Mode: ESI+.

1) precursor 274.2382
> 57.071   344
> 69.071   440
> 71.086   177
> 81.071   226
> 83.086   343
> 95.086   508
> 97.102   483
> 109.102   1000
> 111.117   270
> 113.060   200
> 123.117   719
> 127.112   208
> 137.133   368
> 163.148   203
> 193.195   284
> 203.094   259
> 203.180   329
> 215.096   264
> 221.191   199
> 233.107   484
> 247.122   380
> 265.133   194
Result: C15H32NO3+; most likely C15H28O3 as [M+NH4]+. No structure assigned. Estimated probability 0.87. It comes off at 24.4 min.
Assigned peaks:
- 57.071: C4H9+
- 69.071: C5H9+
- 71.086: C5H11+
- 81.071: C6H9+
- 83.086: C6H11+
- 95.086: C7H11+
- 97.102: C7H13+
- 109.102: C8H13+
- 111.117: C8H15+
- 113.060: C6H9O2+
- 123.117: C9H15+
- 127.112: C8H15O+
- 137.133: C10H17+
- 163.148: C12H19+
- 193.195: C14H25+
- 203.180: C15H23+
- 221.191: C15H25O+

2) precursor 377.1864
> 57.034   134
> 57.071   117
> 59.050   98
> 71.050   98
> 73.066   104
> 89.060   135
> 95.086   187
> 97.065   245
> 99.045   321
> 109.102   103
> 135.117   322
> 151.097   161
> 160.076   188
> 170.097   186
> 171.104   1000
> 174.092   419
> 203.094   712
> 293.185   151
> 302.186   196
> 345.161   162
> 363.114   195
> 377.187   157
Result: Losses from the precursor: CH4O to 345.161. Fragments with one fitting formula: 135.117 C10H15+, 109.102 C8H13+, 99.045 C5H7O2+, 97.065 C6H9O+, 95.086 C7H11+, 89.060 C4H9O2+, 73.066 C4H9O+, 71.050 C4H7O+, 59.050 C3H7O+, 57.071 C4H9+, 57.034 C3H5O+. No confident formula. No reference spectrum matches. It comes off at 24.4 min.

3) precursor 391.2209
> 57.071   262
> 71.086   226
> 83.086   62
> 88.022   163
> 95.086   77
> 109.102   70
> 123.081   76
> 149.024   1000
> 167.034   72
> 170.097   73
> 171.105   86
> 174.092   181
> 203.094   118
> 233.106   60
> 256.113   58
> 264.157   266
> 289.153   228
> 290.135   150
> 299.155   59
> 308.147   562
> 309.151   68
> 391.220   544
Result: Fragments with one fitting formula: 109.102 C8H13+, 95.086 C7H11+, 83.086 C6H11+, 71.086 C5H11+, 57.071 C4H9+. No confident formula. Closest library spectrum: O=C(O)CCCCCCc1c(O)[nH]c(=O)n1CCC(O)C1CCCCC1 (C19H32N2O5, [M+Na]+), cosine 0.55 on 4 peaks; too weak to name it. It comes off at 24.4 min.

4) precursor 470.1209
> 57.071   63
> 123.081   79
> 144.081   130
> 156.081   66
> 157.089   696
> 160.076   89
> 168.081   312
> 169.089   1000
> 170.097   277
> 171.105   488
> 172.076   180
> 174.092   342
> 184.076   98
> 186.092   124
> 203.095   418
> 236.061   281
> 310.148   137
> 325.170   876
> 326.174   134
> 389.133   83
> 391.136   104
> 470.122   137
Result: Likely calcium adduct ion: CaC18H26N2O10+. Estimated probability 0.52. It comes off at 24.4 min.

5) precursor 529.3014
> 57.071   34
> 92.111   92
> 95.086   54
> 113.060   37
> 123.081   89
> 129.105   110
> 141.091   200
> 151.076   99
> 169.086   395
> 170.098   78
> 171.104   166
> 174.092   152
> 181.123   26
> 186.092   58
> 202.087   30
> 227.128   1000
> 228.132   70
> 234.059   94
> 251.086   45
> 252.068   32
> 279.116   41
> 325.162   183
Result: Fragments with one fitting formula: 123.081 C8H11O+, 95.086 C7H11+. No confident formula. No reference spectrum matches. It comes off at 24.4 min.

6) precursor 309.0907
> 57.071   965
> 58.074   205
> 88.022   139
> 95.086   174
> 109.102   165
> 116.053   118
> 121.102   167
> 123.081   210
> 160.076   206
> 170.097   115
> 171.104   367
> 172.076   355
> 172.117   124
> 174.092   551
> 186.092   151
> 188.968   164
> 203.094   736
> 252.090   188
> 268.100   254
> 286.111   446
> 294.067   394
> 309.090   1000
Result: Tentative formulas, best first: C14H17N2O4S+, score 0.69. Top candidate: [M+H]+ of C14H16N2O4S. Under C14H17N2O4S+: fragment formulas: 186.092 C12H12NO+, 172.076 C11H10NO+, 160.076 C10H10NO+, 123.081 C8H11O+, 121.102 C9H13+, 116.053 C5H10NS+, 109.102 C8H13+, 95.086 C7H11+, 88.022 C3H6NS+, 57.071 C4H9+. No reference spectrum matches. It comes off at 24.4 min.

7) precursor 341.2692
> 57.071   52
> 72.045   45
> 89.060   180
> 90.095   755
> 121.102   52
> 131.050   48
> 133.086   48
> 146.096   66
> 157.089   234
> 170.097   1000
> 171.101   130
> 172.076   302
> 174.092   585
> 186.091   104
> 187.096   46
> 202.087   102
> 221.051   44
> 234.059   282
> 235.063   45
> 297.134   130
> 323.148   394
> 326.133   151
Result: Fragments with one fitting formula: 121.102 C9H13+, 89.060 C4H9O2+, 57.071 C4H9+. Commonly read as 89.060 (polyethylene glycol unit), though other structures fit. No confident formula. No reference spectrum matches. It comes off at 24.4 min.

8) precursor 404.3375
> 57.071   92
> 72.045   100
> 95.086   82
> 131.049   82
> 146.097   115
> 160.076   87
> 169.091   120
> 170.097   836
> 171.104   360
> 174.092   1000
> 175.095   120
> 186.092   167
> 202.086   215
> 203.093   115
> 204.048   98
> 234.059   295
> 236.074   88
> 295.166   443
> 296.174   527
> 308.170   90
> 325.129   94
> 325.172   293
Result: Fragments with one fitting formula: 146.097 C10H12N+, 95.086 C7H11+, 72.045 C3H6NO+, 57.071 C4H9+. No confident formula. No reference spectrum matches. It comes off at 24.4 min.

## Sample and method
Source given for the study: environmental samples
Sample: material: fracking fluid; method: amino acid targeted analysis
Project: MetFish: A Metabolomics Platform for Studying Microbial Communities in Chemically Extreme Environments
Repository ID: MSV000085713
